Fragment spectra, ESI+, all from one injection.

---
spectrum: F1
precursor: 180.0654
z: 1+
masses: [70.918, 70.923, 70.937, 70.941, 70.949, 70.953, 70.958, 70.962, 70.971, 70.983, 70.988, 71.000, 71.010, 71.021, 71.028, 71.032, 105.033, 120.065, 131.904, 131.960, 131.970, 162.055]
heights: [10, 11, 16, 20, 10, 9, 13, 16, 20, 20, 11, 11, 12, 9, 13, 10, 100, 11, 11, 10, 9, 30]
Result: Tentatively Hippuric acid, O=C(O)CNC(=O)c1ccccc1 (C9H9NO3, [M+H]+). Much of the strong signal is not assigned to this ion. tR 0.1 min.

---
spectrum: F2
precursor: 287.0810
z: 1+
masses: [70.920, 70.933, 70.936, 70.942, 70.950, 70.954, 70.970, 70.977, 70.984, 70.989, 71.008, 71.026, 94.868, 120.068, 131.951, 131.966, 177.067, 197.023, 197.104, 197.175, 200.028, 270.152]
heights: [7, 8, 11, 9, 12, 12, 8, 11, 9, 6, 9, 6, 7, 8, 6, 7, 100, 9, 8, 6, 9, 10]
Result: Tentative composition C9H21O6P2+. A better scan would help confirm this. Confidence 0.72. tR 0.1 min.
Fragment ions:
  177.067 C7H14O3P+
Ranked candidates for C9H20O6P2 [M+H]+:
  CCC1(COP(C)(=O)OC)COP(C)(=O)OC1 24%
  something else 76%

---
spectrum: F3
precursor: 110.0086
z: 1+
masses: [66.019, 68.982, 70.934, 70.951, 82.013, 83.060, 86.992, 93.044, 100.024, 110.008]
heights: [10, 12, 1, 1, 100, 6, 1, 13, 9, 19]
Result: Likely magnesium adduct ion: MgC3H4NO2+. Confidence 0.71. tR 0.8 min.

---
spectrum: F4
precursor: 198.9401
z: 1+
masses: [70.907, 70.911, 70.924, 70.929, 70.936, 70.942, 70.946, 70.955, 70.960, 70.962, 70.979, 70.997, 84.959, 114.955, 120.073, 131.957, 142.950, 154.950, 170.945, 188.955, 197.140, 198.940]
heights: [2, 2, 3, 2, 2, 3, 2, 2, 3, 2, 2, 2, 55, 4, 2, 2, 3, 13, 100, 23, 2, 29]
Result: Reads as inorganic or metal-containing ion. Confidence 0.80. tR 0.8 min.

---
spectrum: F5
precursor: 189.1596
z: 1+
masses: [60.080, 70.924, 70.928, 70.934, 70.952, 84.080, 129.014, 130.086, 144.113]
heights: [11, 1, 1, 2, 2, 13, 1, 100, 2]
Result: Likely Nepsilon,nepsilon,nepsilon-trimethyllysine, C[N+](C)(C)CCCCC(N)C(=O)[O-] (C9H21N2O2, [M]+). Confidence 0.71. tR 0.9 min.
Fragment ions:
  60.080 C3H10N+ protonated trimethylamine
  84.080 C5H10N+
  130.086 C6H12NO2+ (C3H9N lost)
Ranked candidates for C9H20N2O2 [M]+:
  Nepsilon,nepsilon,nepsilon-trimethyllysine, C[N+](C)(C)CCCCC(N)C(=O)[O-] 71%
  something else 29%

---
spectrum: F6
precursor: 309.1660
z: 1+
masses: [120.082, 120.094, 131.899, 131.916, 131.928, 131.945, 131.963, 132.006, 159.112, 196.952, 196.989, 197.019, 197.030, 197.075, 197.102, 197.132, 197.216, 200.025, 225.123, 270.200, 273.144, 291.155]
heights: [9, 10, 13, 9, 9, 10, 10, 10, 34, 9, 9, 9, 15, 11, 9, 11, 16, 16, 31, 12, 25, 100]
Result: Likely formula C12H24N2O7 ([M+H]+, ion C12H25N2O7+). A better scan would help confirm this. Confidence 0.87. tR 0.9 min.
Fragment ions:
  159.112 C7H15N2O2+
  197.102 C7H17O6+
  225.123 C11H17N2O3+ (CH8O4 lost)
  273.144 C12H21N2O5+ (2 H2O lost)
  291.155 C12H23N2O6+ (H2O lost)
Ranked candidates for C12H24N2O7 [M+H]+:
  fructosyl-lysine, NC(CCCCNCC(=O)C(O)C(O)C(O)CO)C(=O)O 10%
  something else 90%

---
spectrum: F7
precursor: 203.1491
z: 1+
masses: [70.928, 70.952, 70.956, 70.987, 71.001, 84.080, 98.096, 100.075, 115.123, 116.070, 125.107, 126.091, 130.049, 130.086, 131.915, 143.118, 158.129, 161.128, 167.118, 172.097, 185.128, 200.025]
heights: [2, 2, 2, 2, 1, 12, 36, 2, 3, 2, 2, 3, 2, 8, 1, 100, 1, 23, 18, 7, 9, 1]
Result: Tentatively Symmetric dimethylarginine, CN=C(NC)NCCCC(N)C(=O)O (C8H18N4O2, [M+H]+). A better scan would help confirm this. Confidence 0.61. tR 1.0 min.
Fragment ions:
  84.080 C5H10N+
  98.096 C6H12N+
  130.086 C6H12NO2+ (C2H7N3 lost)
  143.118 C7H15N2O+ (CH4N2O lost)
  161.128 C7H17N2O2+ (CH2N2 lost)
Ranked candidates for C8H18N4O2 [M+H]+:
  Symmetric dimethylarginine, CN=C(NC)NCCCC(N)C(=O)O 61%
  something else 39%

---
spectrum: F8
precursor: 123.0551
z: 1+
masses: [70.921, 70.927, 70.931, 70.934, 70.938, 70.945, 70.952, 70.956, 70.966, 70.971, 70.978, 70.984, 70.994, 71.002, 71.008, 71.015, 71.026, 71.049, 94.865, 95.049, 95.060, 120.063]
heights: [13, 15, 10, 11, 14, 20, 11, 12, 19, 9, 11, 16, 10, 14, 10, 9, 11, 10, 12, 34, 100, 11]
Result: Likely formula C6H6N2O ([M+H]+, ion C6H7N2O+). Much of the strong signal is not assigned to this ion. tR 1.0 min.

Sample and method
Species: Homo sapiens
Instrument: LTQ Orbitrap
Sample: method: positive ionization, DDA, LTQ Orbitrap; treatment: bilberry (Vaccinium myrtillus) supplement; time: 60 min; material: urine
Title: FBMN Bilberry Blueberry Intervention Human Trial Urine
